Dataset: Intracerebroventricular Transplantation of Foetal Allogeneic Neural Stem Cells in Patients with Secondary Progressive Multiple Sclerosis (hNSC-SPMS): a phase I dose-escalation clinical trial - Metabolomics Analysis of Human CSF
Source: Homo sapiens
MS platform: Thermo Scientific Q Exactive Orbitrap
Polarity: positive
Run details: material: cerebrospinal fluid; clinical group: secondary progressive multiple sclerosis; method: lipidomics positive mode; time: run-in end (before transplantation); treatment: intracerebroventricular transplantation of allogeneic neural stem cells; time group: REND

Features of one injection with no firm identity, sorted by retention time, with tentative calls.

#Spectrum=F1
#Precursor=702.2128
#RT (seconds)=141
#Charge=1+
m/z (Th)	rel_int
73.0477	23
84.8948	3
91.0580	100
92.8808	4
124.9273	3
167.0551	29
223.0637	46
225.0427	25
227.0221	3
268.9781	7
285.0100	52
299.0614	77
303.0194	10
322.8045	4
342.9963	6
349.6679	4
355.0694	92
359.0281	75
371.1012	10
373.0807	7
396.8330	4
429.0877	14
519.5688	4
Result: Likely siloxane background ion. (p = 0.95)

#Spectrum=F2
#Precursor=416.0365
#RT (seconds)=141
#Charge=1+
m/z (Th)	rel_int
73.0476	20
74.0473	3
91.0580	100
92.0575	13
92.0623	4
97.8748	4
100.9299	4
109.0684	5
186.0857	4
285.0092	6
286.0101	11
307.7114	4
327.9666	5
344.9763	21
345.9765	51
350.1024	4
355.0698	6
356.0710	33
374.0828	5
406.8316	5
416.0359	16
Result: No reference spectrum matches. Formula candidates: C18H14N3O5S2+ (61% of fragment height).

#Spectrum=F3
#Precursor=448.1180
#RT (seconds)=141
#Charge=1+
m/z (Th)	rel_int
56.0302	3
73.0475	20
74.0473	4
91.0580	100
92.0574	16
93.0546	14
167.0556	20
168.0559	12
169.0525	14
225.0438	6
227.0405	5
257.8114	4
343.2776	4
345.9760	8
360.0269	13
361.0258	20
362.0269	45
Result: Likely metal adduct ion. (p = 0.54)

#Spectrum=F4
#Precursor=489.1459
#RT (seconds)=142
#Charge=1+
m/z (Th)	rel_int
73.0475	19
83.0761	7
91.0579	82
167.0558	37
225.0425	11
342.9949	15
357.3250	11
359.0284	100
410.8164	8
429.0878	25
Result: Likely siloxane background ion. (p = 0.95)

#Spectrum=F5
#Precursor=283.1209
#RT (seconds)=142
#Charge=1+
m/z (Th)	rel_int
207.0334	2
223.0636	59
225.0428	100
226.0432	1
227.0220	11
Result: Likely siloxane background ion. (p = 0.95)

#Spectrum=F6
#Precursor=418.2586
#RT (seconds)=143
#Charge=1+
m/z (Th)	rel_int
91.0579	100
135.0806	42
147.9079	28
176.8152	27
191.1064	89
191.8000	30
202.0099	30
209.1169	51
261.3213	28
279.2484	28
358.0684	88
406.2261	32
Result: The ion is C24H36NO5+. This scan alone may not settle the call. Some main peaks are unassigned, so the spectrum may be mixed.

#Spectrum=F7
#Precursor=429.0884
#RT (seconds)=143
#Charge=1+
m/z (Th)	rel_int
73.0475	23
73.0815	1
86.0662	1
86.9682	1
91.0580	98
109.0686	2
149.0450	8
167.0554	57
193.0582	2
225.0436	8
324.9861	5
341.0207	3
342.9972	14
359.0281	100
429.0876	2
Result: Likely siloxane background ion. (p = 0.95)

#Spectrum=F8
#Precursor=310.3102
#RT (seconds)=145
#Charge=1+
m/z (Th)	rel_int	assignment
57.0707	72	C4H9+
86.0913	66
97.1017	73	C7H13+
294.1312	69
310.3100	100	precursor
Result: Best ion formula, uncertain: C20H40NO+. (p = 0.89)
